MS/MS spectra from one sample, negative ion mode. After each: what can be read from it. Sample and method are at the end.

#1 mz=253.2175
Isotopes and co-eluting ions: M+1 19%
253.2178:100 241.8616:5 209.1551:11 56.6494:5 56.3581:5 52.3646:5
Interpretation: The ion is C16H29O2-. A better scan would help confirm this. RT = 236 s Energy setting: 77.

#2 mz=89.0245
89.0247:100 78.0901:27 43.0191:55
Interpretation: The ion is C3H5O3-. A better scan would help confirm this. RT = 230 s Energy setting: 77.
Peaks: 43.0191 C2H3O- loss of CH2O2 | 89.0247 C3H5O3- precursor

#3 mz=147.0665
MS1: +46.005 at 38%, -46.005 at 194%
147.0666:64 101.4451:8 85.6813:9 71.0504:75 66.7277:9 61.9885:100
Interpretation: The ion is C6H11O4-. RT = 230 s Energy setting: 77.

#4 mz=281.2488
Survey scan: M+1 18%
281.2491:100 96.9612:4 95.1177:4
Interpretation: The ion is C18H33O2-. A better scan would help confirm this. RT = 236 s Energy setting: 77.

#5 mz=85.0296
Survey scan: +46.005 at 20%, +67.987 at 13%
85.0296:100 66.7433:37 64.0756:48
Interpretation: The ion is C4H5O2-. A better scan would help confirm this. RT = 232 s Energy setting: 77.

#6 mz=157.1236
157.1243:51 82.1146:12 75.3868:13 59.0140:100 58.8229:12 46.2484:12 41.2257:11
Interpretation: Likely formula C9H18O2 ([M-H]-, ion C9H17O2-). A better scan would help confirm this. The spectrum may be mixed. RT = 235 s Energy setting: 77.
Possible structures for C9H18O2 [M-H]- (probability): 3,5,5-trimethyl-hexanoic acid, CC(CC(=O)O)CC(C)(C)C 16% | something else 84%
Peaks: 59.0140 C2H3O2- loss of C7H14 | 157.1243 C9H17O2- precursor

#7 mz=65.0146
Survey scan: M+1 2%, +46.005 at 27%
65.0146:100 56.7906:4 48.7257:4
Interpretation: The ion is C3HN2-. A better scan would help confirm this. RT = 237 s Energy setting: 77.

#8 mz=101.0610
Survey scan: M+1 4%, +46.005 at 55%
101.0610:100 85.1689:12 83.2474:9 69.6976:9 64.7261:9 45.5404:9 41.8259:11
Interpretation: The ion is C5H9O2-. A better scan would help confirm this. RT = 235 s Energy setting: 77.

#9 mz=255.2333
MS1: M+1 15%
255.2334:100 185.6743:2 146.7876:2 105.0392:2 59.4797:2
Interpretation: The ion is C16H31O2-. A better scan would help confirm this. RT = 232 s Energy setting: 77.

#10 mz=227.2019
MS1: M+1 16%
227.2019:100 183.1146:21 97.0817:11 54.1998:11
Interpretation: The ion is C14H27O2-. A better scan would help confirm this. RT = 233 s Energy setting: 77.

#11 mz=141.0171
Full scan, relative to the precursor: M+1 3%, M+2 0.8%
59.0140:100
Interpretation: Reads as salt cluster ion (C4H6O4Na-). A better scan would help confirm this. RT = 233 s Energy setting: 77.

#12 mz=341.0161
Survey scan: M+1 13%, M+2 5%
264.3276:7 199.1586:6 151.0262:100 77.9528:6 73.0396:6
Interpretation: Tentative formulas, best first: C14H13O6S2- (50% of fragment height). RT = 229 s Energy setting: 77.

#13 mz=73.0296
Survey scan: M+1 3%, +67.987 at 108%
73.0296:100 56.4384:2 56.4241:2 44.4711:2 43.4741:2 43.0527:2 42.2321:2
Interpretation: The ion is C3H5O2-. A better scan would help confirm this. RT = 236 s Energy setting: 77.

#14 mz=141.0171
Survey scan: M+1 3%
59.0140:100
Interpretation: Reads as salt cluster ion (C4H6O4Na-). A better scan would help confirm this. RT = 229 s Energy setting: 77.

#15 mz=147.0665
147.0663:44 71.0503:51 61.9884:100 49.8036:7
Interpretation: The ion is C6H11O4-. Some main peaks are unassigned, so the spectrum may be mixed. The spectrum may be mixed. RT = 233 s Energy setting: 77.

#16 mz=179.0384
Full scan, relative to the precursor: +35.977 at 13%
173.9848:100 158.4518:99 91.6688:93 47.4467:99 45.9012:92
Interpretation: Ion formula probably C6H11O4S-. A better scan would help confirm this. Some main peaks are unassigned, so the spectrum may be mixed. RT = 232 s Energy setting: 77.

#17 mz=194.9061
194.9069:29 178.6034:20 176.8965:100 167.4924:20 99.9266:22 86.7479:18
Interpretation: Likely inorganic or metal-containing ion. RT = 234 s Energy setting: 77.

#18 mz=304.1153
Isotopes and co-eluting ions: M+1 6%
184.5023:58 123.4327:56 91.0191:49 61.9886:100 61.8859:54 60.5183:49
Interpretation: Ion formula probably C11H18N3O7-. Some main peaks are unassigned, so the spectrum may be mixed. RT = 230 s Energy setting: 77.

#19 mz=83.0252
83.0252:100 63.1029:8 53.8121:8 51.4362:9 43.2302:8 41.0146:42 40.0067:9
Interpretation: Likely formula C3H4N2O ([M-H]-, ion C3H3N2O-). RT = 233 s Energy setting: 77.
Possible structures for C3H4N2O [M-H]- (probability): N-cyanoacetamide, CC(=O)NC#N 45% | something else 55%

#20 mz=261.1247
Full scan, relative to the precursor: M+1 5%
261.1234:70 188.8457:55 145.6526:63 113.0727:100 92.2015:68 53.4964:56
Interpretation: The ion is C14H17N2O3-. A better scan would help confirm this. Some main peaks are unassigned, so the spectrum may be mixed. RT = 236 s Energy setting: 77.

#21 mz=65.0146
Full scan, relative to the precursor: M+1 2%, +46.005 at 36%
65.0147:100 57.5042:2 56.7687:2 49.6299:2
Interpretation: Ion formula probably C3HN2-. A better scan would help confirm this. RT = 230 s Energy setting: 77.

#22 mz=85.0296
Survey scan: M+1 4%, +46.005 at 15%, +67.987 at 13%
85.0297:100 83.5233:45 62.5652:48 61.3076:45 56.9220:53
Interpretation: Ion formula probably C4H5O2-. A better scan would help confirm this. Some main peaks are unassigned, so the spectrum may be mixed. RT = 236 s Energy setting: 77.

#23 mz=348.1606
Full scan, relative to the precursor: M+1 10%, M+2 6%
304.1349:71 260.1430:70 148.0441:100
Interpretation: Tentatively Thr-Val-Met, CSCCC(NC(=O)C(NC(=O)C(N)C(C)O)C(C)C)C(=O)O or a related isomer (C14H27N3O5S, [M-H]-). A better scan would help confirm this. RT = 235 s Energy setting: 77.
Possible structures for C14H27N3O5S [M-H]- (probability): Thr-Val-Met, CSCCC(NC(=O)C(NC(=O)C(N)C(C)O)C(C)C)C(=O)O 62% | something else 38%
Peaks: 148.0441 C5H10NO2S- | 304.1349 C12H22N3O4S- loss of C2H4O

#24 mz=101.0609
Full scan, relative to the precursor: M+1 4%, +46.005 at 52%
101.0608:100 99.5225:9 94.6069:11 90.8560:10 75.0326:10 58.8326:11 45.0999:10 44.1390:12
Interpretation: The ion is C5H9O2-. A better scan would help confirm this. RT = 231 s Energy setting: 77.

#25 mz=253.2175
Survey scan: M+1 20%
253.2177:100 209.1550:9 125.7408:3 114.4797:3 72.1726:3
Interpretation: Likely formula C16H30O2 ([M-H]-, ion C16H29O2-). A better scan would help confirm this. RT = 230 s Energy setting: 77.
Peaks: 209.1550 C13H21O2- loss of C3H8 | 253.2177 C16H29O2- precursor

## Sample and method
Organism: Escherichia coli
Acquired on: Thermo Orbitrap Exploris 240
Sample metadata: dose: 4x MIC; material: bacterial cell pellet; strain: clinical isolate; time: 2 h
Data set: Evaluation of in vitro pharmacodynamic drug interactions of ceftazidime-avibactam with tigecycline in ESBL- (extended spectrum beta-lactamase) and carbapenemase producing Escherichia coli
